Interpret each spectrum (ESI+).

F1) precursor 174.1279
- above 50% of base peak: 174.128 [precursor]
- 20-50%: 132.081 [C9H10N+]
- 5-20%: 151.938	133.928	159.104	150.941
- below 5%: 118.065 [C8H8N+]	144.081 [C10H10N+]	145.088 [C10H11N+•]	92.900	149.940	132.931	158.098 [C11H12N+]	130.064	91.903	90.903	131.073
ID: [M+H]+ of C12H15N, probably 2,2,4-Trimethyl-1,2-dihydroquinoline, CC1=CC(C)(C)Nc2ccccc21. Likely class: Quinolines and derivatives. RT = 2.2 min.
Structure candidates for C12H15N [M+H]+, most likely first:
2,2,4-Trimethyl-1,2-dihydroquinoline, CC1=CC(C)(C)Nc2ccccc21 0.82
other 0.18

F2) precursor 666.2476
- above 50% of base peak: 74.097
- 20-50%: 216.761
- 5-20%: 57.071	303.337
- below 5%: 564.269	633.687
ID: Small ions: 74.097 C4H12N+, 57.071 C4H9+. RT = 2.2 min

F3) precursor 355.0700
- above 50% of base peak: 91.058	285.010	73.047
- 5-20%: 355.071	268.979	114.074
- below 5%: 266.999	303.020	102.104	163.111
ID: Likely siloxane background ion. RT = 2.2 min

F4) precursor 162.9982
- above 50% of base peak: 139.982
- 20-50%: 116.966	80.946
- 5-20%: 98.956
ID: Likely inorganic or metal-containing ion. RT = 2.2 min

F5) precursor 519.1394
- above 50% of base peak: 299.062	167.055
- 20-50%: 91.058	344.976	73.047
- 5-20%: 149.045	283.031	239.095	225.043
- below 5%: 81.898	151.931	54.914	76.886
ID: Likely siloxane background ion. RT = 2.2 min

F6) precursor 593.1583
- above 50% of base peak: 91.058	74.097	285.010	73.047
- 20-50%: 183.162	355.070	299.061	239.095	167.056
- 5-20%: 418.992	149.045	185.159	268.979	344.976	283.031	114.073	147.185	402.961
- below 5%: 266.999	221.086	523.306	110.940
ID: Likely siloxane background ion. RT = 2.2 min

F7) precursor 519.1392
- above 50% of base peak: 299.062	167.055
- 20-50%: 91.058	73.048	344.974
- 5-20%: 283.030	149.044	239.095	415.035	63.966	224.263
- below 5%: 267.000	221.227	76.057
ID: Likely siloxane background ion. RT = 2.3 min

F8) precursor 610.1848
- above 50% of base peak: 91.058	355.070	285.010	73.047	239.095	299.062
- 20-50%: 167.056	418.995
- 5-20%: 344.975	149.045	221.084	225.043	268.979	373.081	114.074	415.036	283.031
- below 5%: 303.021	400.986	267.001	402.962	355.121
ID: Likely siloxane background ion. RT = 2.1 min

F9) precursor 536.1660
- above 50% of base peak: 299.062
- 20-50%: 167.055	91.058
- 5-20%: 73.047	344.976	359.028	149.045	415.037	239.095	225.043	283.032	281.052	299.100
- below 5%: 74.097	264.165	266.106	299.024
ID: Likely siloxane background ion. RT = 2.2 min

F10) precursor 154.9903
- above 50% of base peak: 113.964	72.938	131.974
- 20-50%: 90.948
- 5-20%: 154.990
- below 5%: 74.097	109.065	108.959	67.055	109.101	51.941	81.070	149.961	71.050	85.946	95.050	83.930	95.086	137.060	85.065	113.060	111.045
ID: Likely inorganic or metal-containing ion. RT = 2.3 min

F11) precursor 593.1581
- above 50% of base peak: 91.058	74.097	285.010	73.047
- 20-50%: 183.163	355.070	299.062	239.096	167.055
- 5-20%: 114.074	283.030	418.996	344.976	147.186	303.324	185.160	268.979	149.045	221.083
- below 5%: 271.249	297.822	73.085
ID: Likely siloxane background ion. RT = 2.1 min

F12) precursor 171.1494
- above 50% of base peak: 89.071 [C3H9N2O+]	171.149 [precursor]	72.045 [C3H6NO+]
- 20-50%: 83.086 [C6H11+]
- 5-20%: 148.977	55.055 [C4H7+]	147.945	100.113 [C6H14N+]	141.971	130.967	107.951	97.008
- below 5%: 88.908	148.018	147.957	129.935	89.941	69.071	83.049	111.043	146.154	140.883
ID: Ion C9H19N2O+, likely [M+H]+ of C9H18N2O; structure open. RT = 2.2 min.
Structure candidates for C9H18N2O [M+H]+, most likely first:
3-Cyclohexyl-1,1-dimethylurea, CN(C)C(=O)NC1CCCCC1 0.14
other 0.86

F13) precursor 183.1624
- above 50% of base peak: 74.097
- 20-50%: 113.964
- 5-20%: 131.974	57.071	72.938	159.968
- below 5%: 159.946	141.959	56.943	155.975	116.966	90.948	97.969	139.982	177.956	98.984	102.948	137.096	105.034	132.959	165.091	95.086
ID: Small ions: 74.097 C4H12N+. RT = 2.2 min

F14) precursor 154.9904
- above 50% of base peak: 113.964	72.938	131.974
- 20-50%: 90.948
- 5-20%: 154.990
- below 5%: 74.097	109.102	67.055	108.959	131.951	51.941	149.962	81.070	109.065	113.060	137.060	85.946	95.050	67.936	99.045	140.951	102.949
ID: Likely inorganic or metal-containing ion. RT = 2.2 min

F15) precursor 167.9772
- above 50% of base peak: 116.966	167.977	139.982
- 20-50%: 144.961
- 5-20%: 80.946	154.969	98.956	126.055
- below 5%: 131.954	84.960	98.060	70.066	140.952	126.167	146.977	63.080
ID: Likely inorganic or metal-containing ion. RT = 2.3 min

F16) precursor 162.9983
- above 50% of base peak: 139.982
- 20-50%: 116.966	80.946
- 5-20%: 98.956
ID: Likely inorganic or metal-containing ion. RT = 2.2 min

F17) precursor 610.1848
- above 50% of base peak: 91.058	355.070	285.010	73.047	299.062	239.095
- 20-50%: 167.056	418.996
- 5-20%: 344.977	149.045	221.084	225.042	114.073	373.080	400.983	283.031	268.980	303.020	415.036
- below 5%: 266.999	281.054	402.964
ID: Likely siloxane background ion. RT = 2.2 min

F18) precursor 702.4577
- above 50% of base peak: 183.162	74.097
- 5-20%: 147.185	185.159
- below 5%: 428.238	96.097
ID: Tentative formulas, best first: C40H64NO9+ (score 0.35, explains 65%). Small ions: 74.097 C4H12N+. RT = 2.2 min

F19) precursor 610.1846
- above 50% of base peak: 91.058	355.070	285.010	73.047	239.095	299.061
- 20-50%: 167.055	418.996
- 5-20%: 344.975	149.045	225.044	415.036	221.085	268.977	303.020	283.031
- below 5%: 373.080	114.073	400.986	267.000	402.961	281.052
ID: Likely siloxane background ion. RT = 2.3 min

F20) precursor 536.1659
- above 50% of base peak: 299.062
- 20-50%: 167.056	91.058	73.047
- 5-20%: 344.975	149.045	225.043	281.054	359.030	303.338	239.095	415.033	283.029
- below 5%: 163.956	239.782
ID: Likely siloxane background ion. RT = 2.3 min

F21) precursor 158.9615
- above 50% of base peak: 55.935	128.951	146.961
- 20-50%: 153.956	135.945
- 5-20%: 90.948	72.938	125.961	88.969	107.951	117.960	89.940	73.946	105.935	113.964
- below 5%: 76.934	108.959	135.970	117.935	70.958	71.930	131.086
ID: Likely inorganic or metal-containing ion. RT = 2.2 min

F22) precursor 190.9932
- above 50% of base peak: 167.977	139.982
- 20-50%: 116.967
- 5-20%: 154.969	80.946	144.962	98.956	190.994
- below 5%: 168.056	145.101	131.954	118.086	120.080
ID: Likely inorganic or metal-containing ion. RT = 2.3 min

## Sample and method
Mass spectrometer: Q Exactive HF
Study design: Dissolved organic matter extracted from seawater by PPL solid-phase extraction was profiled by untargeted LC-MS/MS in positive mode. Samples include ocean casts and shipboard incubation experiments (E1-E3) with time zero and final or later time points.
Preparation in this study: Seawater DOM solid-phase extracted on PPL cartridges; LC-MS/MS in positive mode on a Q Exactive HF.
Run details: method: LC-MS/MS positive mode, Q Exactive HF; run type: pooled QC
Title: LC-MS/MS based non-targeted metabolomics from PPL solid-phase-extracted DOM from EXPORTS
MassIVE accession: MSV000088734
